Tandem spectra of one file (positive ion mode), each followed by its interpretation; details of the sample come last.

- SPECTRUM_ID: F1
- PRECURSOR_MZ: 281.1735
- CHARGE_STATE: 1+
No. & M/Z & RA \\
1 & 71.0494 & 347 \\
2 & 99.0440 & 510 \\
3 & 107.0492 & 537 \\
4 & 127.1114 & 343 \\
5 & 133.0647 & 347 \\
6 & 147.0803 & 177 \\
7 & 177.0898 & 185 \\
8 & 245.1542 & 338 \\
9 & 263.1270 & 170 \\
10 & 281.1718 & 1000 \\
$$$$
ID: Tentative formulas, best first: C16H25O4+ 0.75. Top candidate: [M+H]+ of C16H24O4. Assuming C16H25O4+: peaks explained: 107.0492 C7H7O+, 99.0440 C5H7O2+, 71.0494 C4H7O+. Eluted at 184 s.

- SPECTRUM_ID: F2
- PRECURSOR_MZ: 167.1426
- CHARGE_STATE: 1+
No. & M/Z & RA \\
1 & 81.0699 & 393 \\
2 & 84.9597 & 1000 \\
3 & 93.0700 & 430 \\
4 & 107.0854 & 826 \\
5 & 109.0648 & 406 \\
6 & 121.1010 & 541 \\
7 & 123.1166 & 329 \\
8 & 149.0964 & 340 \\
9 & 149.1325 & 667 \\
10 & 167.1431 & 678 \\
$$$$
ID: Losses from the precursor: H2O to 149.1325, C2H6O to 121.1010. The ion is C11H19O+. Confidence 1.00. Eluted at 183 s.
Ranked candidates for C11H18O [M+H]+: 2,6,6-Trimethyl-1-cyclohexene-1-acetaldehyde, CC1=C(CC=O)C(C)(C)CCC1 (24%) | something else (76%)

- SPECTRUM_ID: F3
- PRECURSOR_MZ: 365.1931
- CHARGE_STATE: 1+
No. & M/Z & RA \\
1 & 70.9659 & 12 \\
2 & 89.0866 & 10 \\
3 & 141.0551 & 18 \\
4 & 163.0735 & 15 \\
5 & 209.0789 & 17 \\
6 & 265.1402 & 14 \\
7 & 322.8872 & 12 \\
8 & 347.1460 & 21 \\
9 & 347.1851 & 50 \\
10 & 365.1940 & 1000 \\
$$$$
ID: Ion formula probably C18H30NaO6+. Eluted at 194 s.

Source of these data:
Sample origin: Homo sapiens
Mass spectrometer: Q Exactive
Method: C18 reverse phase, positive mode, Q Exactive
Material: stool
Extract: ethanol-water (9:1)
Treatment: baseline (normal sleep)
Time: visit 2
Title: ONR Primary - Stool
